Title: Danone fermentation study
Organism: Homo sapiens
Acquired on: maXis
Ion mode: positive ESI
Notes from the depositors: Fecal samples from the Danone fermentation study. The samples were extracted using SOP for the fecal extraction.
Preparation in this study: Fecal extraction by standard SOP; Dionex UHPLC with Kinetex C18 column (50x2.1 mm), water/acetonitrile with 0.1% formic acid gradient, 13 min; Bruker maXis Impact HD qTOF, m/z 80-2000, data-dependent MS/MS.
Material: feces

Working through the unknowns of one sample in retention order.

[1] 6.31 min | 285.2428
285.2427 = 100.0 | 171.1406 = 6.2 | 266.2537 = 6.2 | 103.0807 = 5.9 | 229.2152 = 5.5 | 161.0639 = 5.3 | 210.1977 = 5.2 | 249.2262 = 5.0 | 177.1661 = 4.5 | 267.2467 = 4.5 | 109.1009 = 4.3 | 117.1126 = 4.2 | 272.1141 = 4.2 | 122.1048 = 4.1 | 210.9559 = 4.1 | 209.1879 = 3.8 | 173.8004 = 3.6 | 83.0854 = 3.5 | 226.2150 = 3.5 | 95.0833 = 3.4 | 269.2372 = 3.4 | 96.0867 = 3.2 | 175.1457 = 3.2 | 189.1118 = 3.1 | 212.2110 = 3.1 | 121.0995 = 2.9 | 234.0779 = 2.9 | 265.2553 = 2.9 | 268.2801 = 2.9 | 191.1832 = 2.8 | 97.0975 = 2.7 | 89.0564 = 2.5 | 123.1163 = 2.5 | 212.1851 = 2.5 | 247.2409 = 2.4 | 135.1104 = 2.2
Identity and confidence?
Ion formula probably C17H33O3+.

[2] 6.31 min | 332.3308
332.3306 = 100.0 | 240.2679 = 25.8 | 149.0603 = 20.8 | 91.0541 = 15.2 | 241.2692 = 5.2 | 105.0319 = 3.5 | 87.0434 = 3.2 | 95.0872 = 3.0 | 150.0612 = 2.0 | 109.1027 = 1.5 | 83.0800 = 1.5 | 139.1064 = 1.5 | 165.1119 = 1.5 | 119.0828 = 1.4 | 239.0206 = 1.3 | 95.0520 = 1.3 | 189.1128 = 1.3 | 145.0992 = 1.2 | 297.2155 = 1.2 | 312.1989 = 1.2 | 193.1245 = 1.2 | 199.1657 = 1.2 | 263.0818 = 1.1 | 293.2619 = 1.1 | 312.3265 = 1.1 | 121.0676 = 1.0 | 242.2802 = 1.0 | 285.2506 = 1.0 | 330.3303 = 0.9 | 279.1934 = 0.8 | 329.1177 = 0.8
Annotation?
[M]+ of C23H42N; probably Benzyl-dimethyl-tetradecylammonium, CCCCCCCCCCCCCC[N+](C)(C)Cc1ccccc1 or a near isomer. A better scan would help confirm this.
Structure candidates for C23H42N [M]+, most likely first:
  Benzyl-dimethyl-tetradecylammonium, CCCCCCCCCCCCCC[N+](C)(C)Cc1ccccc1 (87%)
  other (13%)
Peak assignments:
  91.0541: C7H7+
  240.2679: C16H34N+ loss of C7H8
  332.3306: C23H42N+ precursor

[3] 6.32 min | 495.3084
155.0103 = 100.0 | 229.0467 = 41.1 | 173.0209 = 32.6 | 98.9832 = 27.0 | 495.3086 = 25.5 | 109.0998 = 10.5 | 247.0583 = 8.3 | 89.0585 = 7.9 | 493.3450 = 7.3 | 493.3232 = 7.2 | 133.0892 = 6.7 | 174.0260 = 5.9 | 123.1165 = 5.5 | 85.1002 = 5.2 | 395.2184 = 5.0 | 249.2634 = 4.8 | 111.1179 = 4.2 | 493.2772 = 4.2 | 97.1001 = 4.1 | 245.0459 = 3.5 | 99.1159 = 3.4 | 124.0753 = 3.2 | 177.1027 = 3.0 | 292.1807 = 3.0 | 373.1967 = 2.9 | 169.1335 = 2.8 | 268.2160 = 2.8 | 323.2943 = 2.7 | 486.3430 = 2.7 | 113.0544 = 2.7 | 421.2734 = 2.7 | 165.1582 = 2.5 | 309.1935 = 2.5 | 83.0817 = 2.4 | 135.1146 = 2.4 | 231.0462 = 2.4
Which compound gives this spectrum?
Tentatively the lipid LPG O-18:2 (C24H47O8P, [M+H]+).
Peak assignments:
  85.1002: C6H13+
  97.1001: C7H13+
  98.9832: H4O4P+
  123.1165: C9H15+
  155.0103: C3H8O5P+
  173.0209: C3H10O6P+
  229.0467: C6H14O7P+
  247.0583: C6H16O8P+
  395.2184: C18H36O7P+
  495.3086: C24H48O8P+ precursor

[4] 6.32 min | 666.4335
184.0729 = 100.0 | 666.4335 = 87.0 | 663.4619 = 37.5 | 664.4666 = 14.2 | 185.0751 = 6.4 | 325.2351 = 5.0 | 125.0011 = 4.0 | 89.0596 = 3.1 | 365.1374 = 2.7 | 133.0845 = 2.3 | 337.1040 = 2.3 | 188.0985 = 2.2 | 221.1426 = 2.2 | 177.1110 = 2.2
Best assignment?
Probably PC 25:1;O2, C33H64NO10P, as [M+H]+. A better scan would help confirm this.
Peak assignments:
  184.0729: C5H15NO4P+
  325.2351: C19H33O4+
  666.4335: C33H65NO10P+ precursor

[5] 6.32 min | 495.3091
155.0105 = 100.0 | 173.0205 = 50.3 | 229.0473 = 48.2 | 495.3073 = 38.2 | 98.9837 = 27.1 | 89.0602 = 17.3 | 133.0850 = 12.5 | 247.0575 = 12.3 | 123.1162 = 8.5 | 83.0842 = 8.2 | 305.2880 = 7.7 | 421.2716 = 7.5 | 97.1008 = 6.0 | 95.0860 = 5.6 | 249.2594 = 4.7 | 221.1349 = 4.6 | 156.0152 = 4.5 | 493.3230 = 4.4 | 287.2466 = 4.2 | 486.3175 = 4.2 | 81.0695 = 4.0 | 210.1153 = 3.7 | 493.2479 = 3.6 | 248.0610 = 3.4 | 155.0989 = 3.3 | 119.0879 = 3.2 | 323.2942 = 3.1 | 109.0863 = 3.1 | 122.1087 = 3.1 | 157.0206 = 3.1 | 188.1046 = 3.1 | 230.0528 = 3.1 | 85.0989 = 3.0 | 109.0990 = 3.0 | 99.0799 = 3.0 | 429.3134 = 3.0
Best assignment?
Probably LPG O-18:2, C24H47O8P, as [M+H]+.
Peak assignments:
  89.0602: C4H9O2+
  95.0860: C7H11+
  97.1008: C7H13+
  98.9837: H4O4P+
  123.1162: C9H15+
  133.0850: C6H13O3+
  155.0105: C3H8O5P+
  173.0205: C3H10O6P+
  229.0473: C6H14O7P+
  247.0575: C6H16O8P+
  421.2716: C21H42O6P+ loss of C3H6O2
  495.3073: C24H48O8P+ precursor

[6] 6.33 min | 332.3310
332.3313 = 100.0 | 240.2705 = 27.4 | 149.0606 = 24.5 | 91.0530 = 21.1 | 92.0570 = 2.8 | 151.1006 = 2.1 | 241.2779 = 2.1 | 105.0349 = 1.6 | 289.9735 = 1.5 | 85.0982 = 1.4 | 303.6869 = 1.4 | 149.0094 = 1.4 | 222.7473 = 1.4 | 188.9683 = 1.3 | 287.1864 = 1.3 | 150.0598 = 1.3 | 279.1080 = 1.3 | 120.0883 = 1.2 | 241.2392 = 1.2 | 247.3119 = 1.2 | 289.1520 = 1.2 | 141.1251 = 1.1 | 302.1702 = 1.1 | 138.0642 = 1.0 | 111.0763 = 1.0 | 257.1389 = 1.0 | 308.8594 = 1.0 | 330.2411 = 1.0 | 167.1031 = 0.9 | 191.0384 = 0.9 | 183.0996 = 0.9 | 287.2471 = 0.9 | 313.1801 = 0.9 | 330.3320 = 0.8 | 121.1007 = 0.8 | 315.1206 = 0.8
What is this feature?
Ion formula C23H42N+; adduct and structure open. A better scan would help confirm this.

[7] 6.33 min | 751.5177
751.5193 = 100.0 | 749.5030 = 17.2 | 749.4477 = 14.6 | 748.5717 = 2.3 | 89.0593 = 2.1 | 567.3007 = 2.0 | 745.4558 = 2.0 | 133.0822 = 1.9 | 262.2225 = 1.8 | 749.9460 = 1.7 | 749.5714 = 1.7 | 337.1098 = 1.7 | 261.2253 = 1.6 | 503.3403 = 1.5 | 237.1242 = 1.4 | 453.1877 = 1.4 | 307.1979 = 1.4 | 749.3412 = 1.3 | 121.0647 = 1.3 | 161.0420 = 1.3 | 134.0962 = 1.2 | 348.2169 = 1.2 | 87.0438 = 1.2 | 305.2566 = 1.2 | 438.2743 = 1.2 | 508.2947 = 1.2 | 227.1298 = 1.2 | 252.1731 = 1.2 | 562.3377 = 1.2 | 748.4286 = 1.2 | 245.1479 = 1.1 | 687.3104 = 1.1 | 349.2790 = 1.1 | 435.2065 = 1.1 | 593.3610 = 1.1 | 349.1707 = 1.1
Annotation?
Ion formula probably C37H76NaO13+. Another ion of the same compound would help confirm this.

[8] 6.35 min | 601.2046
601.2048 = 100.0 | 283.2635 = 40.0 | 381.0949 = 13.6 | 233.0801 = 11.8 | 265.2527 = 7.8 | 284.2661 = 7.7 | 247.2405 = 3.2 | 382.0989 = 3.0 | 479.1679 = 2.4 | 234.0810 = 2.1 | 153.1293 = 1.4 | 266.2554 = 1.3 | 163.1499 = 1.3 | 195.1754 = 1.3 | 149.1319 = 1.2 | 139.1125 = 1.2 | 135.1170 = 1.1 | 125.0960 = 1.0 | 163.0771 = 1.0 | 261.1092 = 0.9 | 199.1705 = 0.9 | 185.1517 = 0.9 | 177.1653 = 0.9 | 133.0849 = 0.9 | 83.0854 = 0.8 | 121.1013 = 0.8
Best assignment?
Ion formula probably C32H34NaO10+. A better scan would help confirm this.

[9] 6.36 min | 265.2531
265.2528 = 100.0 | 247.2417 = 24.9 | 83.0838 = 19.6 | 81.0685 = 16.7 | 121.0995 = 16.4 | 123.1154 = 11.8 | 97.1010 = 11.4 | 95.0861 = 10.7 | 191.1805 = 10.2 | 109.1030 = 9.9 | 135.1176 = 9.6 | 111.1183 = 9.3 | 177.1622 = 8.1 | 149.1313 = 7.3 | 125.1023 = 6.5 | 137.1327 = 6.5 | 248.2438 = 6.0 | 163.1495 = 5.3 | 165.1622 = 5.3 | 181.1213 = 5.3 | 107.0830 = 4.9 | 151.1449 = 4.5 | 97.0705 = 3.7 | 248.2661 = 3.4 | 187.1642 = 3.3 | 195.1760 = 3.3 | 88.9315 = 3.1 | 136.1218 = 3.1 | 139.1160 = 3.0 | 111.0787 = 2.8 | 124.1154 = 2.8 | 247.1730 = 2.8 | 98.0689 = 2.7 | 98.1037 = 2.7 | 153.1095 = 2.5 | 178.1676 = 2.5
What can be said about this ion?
Ion formula C18H33O+; adduct and structure open.

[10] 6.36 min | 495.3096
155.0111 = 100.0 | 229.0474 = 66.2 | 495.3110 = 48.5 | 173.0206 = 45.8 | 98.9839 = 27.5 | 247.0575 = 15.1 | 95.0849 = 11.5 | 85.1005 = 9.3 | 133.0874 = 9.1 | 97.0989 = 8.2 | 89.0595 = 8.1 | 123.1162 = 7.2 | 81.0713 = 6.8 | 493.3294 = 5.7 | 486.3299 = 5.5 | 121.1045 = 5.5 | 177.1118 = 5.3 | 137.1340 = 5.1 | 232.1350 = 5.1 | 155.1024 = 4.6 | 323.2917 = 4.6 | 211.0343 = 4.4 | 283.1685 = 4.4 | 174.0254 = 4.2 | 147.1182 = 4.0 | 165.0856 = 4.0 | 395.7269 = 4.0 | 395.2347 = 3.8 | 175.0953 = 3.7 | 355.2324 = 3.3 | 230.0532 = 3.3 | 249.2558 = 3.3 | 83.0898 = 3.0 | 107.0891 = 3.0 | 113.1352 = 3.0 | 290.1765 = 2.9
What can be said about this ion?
Probably LPG O-18:2, C24H47O8P, as [M+H]+.
Peak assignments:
  85.1005: C6H13+
  89.0595: C4H9O2+
  95.0849: C7H11+
  98.9839: H4O4P+
  123.1162: C9H15+
  155.0111: C3H8O5P+
  173.0206: C3H10O6P+
  177.1118: C8H17O4+
  229.0474: C6H14O7P+
  247.0575: C6H16O8P+
  495.3110: C24H48O8P+ precursor

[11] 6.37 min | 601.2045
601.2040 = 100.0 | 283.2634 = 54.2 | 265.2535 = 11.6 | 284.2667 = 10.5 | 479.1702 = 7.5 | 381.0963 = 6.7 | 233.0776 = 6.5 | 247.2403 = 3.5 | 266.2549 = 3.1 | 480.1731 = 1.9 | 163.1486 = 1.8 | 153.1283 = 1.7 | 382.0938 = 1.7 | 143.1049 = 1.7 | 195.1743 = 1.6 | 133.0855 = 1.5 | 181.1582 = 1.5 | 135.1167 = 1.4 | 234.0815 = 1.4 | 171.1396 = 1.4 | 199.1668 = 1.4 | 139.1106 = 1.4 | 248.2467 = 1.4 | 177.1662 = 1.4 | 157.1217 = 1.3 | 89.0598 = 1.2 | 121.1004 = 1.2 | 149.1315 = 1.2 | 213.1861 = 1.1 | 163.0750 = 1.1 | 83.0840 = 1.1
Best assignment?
Ion formula probably C32H34NaO10+. A better scan would help confirm this.

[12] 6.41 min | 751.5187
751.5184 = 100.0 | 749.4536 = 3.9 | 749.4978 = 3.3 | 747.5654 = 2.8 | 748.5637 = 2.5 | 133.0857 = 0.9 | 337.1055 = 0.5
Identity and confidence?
Ion formula probably C37H76NaO13+. Another ion of the same compound would help confirm this.

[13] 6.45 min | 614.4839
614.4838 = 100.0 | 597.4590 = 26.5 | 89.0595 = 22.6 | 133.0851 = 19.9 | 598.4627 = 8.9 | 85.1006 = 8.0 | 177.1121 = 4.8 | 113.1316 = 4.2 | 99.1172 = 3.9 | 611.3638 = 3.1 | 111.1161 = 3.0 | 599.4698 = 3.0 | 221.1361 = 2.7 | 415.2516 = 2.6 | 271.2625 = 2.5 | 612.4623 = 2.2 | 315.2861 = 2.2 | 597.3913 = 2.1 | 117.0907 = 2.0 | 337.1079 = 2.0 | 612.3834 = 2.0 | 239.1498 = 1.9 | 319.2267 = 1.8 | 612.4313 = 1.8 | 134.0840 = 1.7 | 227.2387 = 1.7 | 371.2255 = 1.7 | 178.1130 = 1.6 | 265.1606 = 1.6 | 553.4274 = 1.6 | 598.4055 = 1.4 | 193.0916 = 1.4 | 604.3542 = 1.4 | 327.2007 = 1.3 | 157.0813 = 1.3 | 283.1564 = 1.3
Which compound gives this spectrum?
[M+NH4]+ of C31H64O10; a weak lead is CCCCCCCCCCCCCOCCOCCOCCOCCOCCOCCOCCOCCOCCO or something close to it.
Structure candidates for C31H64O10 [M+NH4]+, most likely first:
  CCCCCCCCCCCCCOCCOCCOCCOCCOCCOCCOCCOCCOCCO (37%)
  CC(C)CCCCCCCCCCOCCOCCOCCOCCOCCOCCOCCOCCOCCO (6%)
  CCCCCCCCCCC(C)COCCOCCOCCOCCOCCOCCOCCOCCOCCO (4%)
  other (53%)
Peak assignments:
  85.1006: C6H13+
  89.0595: C4H9O2+
  99.1172: C7H15+
  111.1161: C8H15+
  113.1316: C8H17+
  117.0907: C6H13O2+
  133.0851: C6H13O3+
  177.1121: C8H17O4+
  239.1498: C10H23O6+
  271.2625: C17H35O2+
  319.2267: C20H31O3+
  327.2007: C14H31O8+
  371.2255: C16H35O9+
  415.2516: C18H39O10+
  553.4274: C29H61O9+ loss of C2H7NO
  597.4590: C31H65O10+ loss of NH3
  614.4838: C31H68NO10+ precursor

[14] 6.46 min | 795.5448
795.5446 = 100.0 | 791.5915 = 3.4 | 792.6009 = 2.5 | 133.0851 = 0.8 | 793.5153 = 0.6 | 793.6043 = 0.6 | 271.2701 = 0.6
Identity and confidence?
Ion formula C39H80NaO14+; adduct and structure open. Another ion of the same compound would help confirm this.

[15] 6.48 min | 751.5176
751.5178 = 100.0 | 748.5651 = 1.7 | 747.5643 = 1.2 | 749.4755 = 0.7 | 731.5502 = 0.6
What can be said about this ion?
Ion formula probably C37H76NaO13+. Another ion of the same compound would help confirm this.
